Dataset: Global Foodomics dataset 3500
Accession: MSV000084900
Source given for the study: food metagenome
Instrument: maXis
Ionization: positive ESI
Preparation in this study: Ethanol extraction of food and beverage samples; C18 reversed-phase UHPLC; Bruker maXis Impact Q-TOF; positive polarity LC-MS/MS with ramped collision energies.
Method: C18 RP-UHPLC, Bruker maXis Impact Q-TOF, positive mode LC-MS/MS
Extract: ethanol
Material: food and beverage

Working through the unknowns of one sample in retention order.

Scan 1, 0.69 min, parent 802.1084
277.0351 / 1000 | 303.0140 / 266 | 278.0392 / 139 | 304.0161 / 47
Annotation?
[M+NH4]+ of C34H24O22; a weak lead is Pedunculagin, O=C1OCC2OC(O)C3OC(=O)c4cc(O)c(O)c(O)c4-c4c(cc(O)c(O)c4O)C(=O)OC3C2OC(=O)c2cc(O)c(O)c(O)c2-c2c1cc(O)c(O)c2O or something close to it. Likely class: Tannins.
Peak formulas, by exact mass: 277.0351 C13H9O7+
Candidates for C34H24O22 [M+NH4]+, with the chance of each: Pedunculagin, O=C1OCC2OC(O)C3OC(=O)c4cc(O)c(O)c(O)c4-c4c(cc(O)c(O)c4O)C(=O)OC3C2OC(=O)c2cc(O)c(O)c(O)c2-c2c1cc(O)c(O)c2O, p=0.39; O=C1OCC2OC(O)C3OC(=O)c4cc(O)c(O)c(O)c4-c4c(cc(O)c(O)c4O)C(=O)OC2C3OC(=O)c2cc(O)c(O)c(O)c2-c2c1cc(O)c(O)c2O, p=0.05; O=C1OCC2OC3OC(=O)c4cc(O)c(O)c(O)c4-c4c(cc(O)c(O)c4O)C(=O)OC(C3O)C2OC(=O)c2cc(O)c(O)c(O)c2-c2c1cc(O)c(O)c2O, p=0.05; not listed, p=0.51

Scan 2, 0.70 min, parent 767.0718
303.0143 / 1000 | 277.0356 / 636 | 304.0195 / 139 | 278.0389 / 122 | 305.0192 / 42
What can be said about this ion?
Tentative composition C34H23O21+. Likely class: Tannins.
Peak formulas, by exact mass: 277.0356 C13H9O7+
Candidates for C34H24O22 [M+H-H2O]+, with the chance of each: Pedunculagin, O=C1OCC2OC(O)C3OC(=O)c4cc(O)c(O)c(O)c4-c4c(cc(O)c(O)c4O)C(=O)OC3C2OC(=O)c2cc(O)c(O)c(O)c2-c2c1cc(O)c(O)c2O, p=0.25; not listed, p=0.75

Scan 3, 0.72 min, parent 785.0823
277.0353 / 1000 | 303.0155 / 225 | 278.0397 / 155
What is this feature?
Likely formula C34H24O22 ([M+H]+, ion C34H25O22+). Likely class: Tannins.
Peak formulas, by exact mass: 277.0353 C13H9O7+
Candidates for C34H24O22 [M+H]+, with the chance of each: Pedunculagin, O=C1OCC2OC(O)C3OC(=O)c4cc(O)c(O)c(O)c4-c4c(cc(O)c(O)c4O)C(=O)OC3C2OC(=O)c2cc(O)c(O)c(O)c2-c2c1cc(O)c(O)c2O, p=0.30; not listed, p=0.70

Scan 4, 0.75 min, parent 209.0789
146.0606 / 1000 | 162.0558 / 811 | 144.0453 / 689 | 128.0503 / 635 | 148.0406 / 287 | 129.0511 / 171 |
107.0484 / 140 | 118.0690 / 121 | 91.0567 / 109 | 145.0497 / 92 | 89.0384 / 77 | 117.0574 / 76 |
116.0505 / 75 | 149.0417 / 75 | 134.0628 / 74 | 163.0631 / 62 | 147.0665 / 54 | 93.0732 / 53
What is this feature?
Low-mass fragments fit 128.0503 C9H6N+, 116.0505 C8H6N+.

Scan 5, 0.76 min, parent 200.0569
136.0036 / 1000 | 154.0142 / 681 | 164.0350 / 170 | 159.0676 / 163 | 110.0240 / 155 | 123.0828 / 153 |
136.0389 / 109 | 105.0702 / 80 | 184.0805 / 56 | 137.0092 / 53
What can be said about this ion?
Tentative composition C8H10NO5+.
Peak formulas, by exact mass: 110.0240 C5H4NO2+ (loss of C3H6O3); 154.0142 C6H4NO4+ (loss of C2H6O); 164.0350 C8H6NO3+ (loss of 2 H2O)

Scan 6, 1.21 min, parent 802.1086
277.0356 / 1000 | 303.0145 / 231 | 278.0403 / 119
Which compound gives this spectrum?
[M+NH4]+ of C34H24O22; a weak lead is Pedunculagin, O=C1OCC2OC(O)C3OC(=O)c4cc(O)c(O)c(O)c4-c4c(cc(O)c(O)c4O)C(=O)OC3C2OC(=O)c2cc(O)c(O)c(O)c2-c2c1cc(O)c(O)c2O or something close to it. Likely class: Tannins.
Peak formulas, by exact mass: 277.0356 C13H9O7+
Candidates for C34H24O22 [M+NH4]+, with the chance of each: Pedunculagin, O=C1OCC2OC(O)C3OC(=O)c4cc(O)c(O)c(O)c4-c4c(cc(O)c(O)c4O)C(=O)OC3C2OC(=O)c2cc(O)c(O)c(O)c2-c2c1cc(O)c(O)c2O, p=0.33; O=C1OCC2OC(O)C3OC(=O)c4cc(O)c(O)c(O)c4-c4c(cc(O)c(O)c4O)C(=O)OC2C3OC(=O)c2cc(O)c(O)c(O)c2-c2c1cc(O)c(O)c2O, p=0.05; O=C1OCC2OC3OC(=O)c4cc(O)c(O)c(O)c4-c4c(cc(O)c(O)c4O)C(=O)OC(C3O)C2OC(=O)c2cc(O)c(O)c(O)c2-c2c1cc(O)c(O)c2O, p=0.05; not listed, p=0.57

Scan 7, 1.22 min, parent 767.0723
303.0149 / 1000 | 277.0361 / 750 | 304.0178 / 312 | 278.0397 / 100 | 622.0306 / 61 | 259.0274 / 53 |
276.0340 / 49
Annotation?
Tentative composition C34H23O21+. Likely class: Tannins.
Peak formulas, by exact mass: 259.0274 C13H7O6+; 277.0361 C13H9O7+
Candidates for C34H24O22 [M+H-H2O]+, with the chance of each: Pedunculagin, O=C1OCC2OC(O)C3OC(=O)c4cc(O)c(O)c(O)c4-c4c(cc(O)c(O)c4O)C(=O)OC3C2OC(=O)c2cc(O)c(O)c(O)c2-c2c1cc(O)c(O)c2O, p=0.25; not listed, p=0.75

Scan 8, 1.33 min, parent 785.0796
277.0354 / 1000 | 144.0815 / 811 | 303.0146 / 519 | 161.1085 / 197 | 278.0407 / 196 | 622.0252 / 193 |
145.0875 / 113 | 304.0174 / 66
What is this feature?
Likely formula C34H24O22 ([M+H]+, ion C34H25O22+). Likely class: Tannins.
Peak formulas, by exact mass: 277.0354 C13H9O7+
Candidates for C34H24O22 [M+H]+, with the chance of each: Pedunculagin, O=C1OCC2OC(O)C3OC(=O)c4cc(O)c(O)c(O)c4-c4c(cc(O)c(O)c4O)C(=O)OC3C2OC(=O)c2cc(O)c(O)c(O)c2-c2c1cc(O)c(O)c2O, p=0.30; not listed, p=0.70

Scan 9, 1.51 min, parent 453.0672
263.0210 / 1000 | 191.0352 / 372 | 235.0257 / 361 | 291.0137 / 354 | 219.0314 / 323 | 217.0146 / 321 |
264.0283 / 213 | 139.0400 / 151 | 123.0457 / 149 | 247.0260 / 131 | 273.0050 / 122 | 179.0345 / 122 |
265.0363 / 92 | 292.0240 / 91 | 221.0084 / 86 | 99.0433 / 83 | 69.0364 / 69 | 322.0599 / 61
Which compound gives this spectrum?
Losses from the precursor: C6H10O5 to 291.0137, C6H12O6 to 273.0050. Low-mass fragments fit 123.0457 C7H7O2+. Ranked ion formulas (unconfirmed): C13H18N4O12P+, score 0.27.

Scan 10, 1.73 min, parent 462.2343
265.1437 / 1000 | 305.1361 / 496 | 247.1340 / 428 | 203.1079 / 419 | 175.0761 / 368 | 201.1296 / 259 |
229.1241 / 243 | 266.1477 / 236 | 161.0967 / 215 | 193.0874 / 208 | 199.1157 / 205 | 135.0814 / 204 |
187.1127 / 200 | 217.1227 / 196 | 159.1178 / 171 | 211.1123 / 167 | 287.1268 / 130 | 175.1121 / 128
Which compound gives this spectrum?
Likely formula C21H32O10 ([M+NH4]+, ion C21H36NO10+).
Peak formulas, by exact mass: 135.0814 C9H11O+; 159.1178 C12H15+; 161.0967 C11H13O+; 175.0761 C11H11O2+; 175.1121 C12H15O+; 187.1127 C13H15O+; 193.0874 C11H13O3+; 201.1296 C14H17O+; 203.1079 C13H15O2+; 211.1123 C15H15O+; 217.1227 C14H17O2+; 229.1241 C15H17O2+; 247.1340 C15H19O3+
Candidates for C21H32O10 [M+NH4]+, with the chance of each: dihydrophaseic acid 4-O-glucoside, CC(C=CC1(O)C2(C)COC1(C)CC(OC1OC(CO)C(O)C(O)C1O)C2)=CC(=O)O, p=0.19; not listed, p=0.81

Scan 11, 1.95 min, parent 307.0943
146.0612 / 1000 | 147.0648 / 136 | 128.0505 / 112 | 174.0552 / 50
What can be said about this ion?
Likely 2-oxindole-3-acetyl-aspartic acid, O=C(O)CC(NC(=O)CC1C(=O)Nc2ccccc21)C(=O)O (C14H14N2O6, [M+H]+). Likely class: Carboxylic acids and derivatives.
Peak formulas, by exact mass: 128.0505 C9H6N+; 146.0612 C9H8NO+
Candidates for C14H14N2O6 [M+H]+, with the chance of each: 2-oxindole-3-acetyl-aspartic acid, O=C(O)CC(NC(=O)CC1C(=O)Nc2ccccc21)C(=O)O, p=0.74; not listed, p=0.26

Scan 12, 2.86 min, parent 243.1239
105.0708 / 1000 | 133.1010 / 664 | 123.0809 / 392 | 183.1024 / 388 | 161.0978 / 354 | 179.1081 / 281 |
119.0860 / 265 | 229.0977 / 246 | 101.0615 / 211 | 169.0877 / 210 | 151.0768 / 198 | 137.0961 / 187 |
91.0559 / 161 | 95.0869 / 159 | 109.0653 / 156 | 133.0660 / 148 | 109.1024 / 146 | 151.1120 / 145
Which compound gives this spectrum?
Likely formula C12H18O5 ([M+H]+, ion C12H19O5+).
Peak formulas, by exact mass: 91.0559 C7H7+; 95.0869 C7H11+; 101.0615 C5H9O2+; 105.0708 C8H9+; 109.0653 C7H9O+; 109.1024 C8H13+; 119.0860 C9H11+; 133.0660 C9H9O+; 151.0768 C9H11O2+ (loss of C3H8O3); 151.1120 C10H15O+ (loss of C2H4O4); 161.0978 C11H13O+ (loss of CH6O4); 169.0877 C9H13O3+ (loss of C3H6O2); 179.1081 C11H15O2+ (loss of CH2O2 + H2O); 183.1024 C10H15O3+ (loss of C2H4O2)

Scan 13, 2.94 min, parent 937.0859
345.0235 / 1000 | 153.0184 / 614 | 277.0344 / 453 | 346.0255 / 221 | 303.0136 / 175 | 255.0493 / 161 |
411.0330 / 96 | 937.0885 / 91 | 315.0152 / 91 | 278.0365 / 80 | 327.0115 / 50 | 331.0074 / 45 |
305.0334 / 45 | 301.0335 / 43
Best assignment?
Tentative composition C41H27O26+. What was isolated is the M+2 isotope of that ion.

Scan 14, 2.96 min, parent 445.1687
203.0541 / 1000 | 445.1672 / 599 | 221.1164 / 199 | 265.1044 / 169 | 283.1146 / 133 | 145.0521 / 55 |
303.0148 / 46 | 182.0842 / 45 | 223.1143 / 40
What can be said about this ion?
Losses from the precursor: C6H10O5 to 283.1146, C6H12O6 to 265.1044.

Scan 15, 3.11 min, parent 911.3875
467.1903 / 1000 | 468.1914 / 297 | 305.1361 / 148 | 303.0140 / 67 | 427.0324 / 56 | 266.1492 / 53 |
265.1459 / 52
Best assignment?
Tentative composition C42H64NaO20+.
Peak formulas, by exact mass: 265.1459 C15H21O4+; 303.0140 C12H8NaO8+; 305.1361 C24H17+
